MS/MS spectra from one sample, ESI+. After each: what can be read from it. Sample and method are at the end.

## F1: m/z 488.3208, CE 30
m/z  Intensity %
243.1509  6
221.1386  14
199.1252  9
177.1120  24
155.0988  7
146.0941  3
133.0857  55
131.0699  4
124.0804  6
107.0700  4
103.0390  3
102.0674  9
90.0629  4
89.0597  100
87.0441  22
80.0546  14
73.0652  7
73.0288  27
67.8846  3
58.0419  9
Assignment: Formula candidates: C25H46NO8+ 0.45. Small ions: 89.0597 C4H9O2+, 87.0441 C4H7O2+, 73.0652 C4H9O+, 73.0288 C3H5O2+. Commonly read as 89.0597 (polyethylene glycol unit), though other structures fit. It comes off at 573 s.

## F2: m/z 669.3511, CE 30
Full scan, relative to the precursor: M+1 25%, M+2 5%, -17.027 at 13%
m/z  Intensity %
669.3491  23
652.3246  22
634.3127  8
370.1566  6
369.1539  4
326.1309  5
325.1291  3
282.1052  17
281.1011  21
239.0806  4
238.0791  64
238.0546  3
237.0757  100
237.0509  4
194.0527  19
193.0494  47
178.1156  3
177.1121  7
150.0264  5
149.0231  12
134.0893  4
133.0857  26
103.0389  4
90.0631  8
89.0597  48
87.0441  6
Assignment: Likely formula C30H50O15 ([M+NH4]+, ion C30H54NO15+). Class: Benzene and substituted derivatives. What was isolated is the M+1 isotope of that ion. It comes off at 575 s.

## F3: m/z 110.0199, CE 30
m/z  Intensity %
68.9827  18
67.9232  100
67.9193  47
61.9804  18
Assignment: Likely inorganic or metal-containing ion. It comes off at 623 s.

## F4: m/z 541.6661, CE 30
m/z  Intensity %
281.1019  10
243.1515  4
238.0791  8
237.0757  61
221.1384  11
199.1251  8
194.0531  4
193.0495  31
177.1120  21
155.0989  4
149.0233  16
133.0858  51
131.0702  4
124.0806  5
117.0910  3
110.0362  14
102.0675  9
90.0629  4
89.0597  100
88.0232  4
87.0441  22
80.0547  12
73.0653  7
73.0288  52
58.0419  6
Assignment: Small ions: 89.0597 C4H9O2+, 87.0441 C4H7O2+, 73.0653 C4H9O+, 73.0288 C3H5O2+. Commonly read as 89.0597 (polyethylene glycol unit), though other structures fit. The spectrum may be mixed. It comes off at 631 s.

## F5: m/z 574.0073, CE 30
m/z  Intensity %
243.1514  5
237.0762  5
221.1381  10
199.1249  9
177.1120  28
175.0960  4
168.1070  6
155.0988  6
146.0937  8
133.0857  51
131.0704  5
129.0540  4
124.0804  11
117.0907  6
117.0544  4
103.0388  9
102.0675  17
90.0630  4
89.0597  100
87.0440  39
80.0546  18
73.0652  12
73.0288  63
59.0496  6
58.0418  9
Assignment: Small ions: 103.0388 C4H7O3+, 89.0597 C4H9O2+, 87.0440 C4H7O2+, 73.0652 C4H9O+, 73.0288 C3H5O2+, 59.0496 C3H7O+. Commonly read as 89.0597 (polyethylene glycol unit), though other structures fit. The spectrum may be mixed. It comes off at 641 s.

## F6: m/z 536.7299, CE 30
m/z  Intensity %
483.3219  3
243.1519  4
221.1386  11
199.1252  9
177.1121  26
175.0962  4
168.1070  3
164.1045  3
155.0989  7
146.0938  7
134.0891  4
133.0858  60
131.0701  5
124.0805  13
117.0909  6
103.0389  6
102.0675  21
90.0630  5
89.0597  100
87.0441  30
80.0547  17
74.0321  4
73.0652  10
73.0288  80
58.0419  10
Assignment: Small ions: 131.0701 C6H11O3+, 117.0909 C6H13O2+, 103.0389 C4H7O3+, 89.0597 C4H9O2+, 87.0441 C4H7O2+, 73.0652 C4H9O+, 73.0288 C3H5O2+. Commonly read as 89.0597 (polyethylene glycol unit), though other structures fit. The spectrum may be mixed. It comes off at 660 s.

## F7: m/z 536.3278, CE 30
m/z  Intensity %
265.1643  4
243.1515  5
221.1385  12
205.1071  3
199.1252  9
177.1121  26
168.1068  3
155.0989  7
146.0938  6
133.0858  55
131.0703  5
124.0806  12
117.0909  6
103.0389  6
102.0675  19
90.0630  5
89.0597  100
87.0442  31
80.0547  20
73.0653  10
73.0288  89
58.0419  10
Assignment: Small ions: 117.0909 C6H13O2+, 103.0389 C4H7O3+, 89.0597 C4H9O2+, 87.0442 C4H7O2+, 73.0653 C4H9O+, 73.0288 C3H5O2+. Commonly read as 89.0597 (polyethylene glycol unit), though other structures fit. It comes off at 660 s.

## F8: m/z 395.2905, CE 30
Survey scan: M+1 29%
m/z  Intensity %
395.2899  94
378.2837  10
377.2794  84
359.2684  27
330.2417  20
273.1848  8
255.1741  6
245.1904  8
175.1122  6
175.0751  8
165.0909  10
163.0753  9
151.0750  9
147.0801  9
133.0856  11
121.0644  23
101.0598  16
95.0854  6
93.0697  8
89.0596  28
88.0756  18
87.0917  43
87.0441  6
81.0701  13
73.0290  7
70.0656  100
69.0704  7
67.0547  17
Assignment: Likely formula C22H38N2O4 ([M+H]+, ion C22H39N2O4+). It comes off at 683 s.
Assigned peaks: m/z 67.0547 C5H7+ | m/z 69.0704 C5H9+ | m/z 70.0656 C4H8N+ | m/z 73.0290 C3H5O2+ | m/z 81.0701 C6H9+ | m/z 87.0441 C4H7O2+ | m/z 87.0917 C4H11N2+ | m/z 88.0756 C4H10NO+ | m/z 93.0697 C7H9+ | m/z 95.0854 C7H11+ | m/z 101.0598 C5H9O2+ | m/z 121.0644 C8H9O+ | m/z 147.0801 C10H11O+ | m/z 151.0750 C9H11O2+ | m/z 163.0753 C10H11O2+ | m/z 165.0909 C10H13O2+ | m/z 175.0751 C11H11O2+ | m/z 175.1122 C12H15O+ | m/z 245.1904 C17H25O+ | m/z 330.2417 C21H32NO2+ (CH7NO2 lost) | m/z 359.2684 C22H35N2O2+ (2 H2O lost) | m/z 377.2794 C22H37N2O3+ (H2O lost) | m/z 395.2899 C22H39N2O4+ precursor

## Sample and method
Mass spectrometer: Thermo Scientific Q Exactive Plus
Accession: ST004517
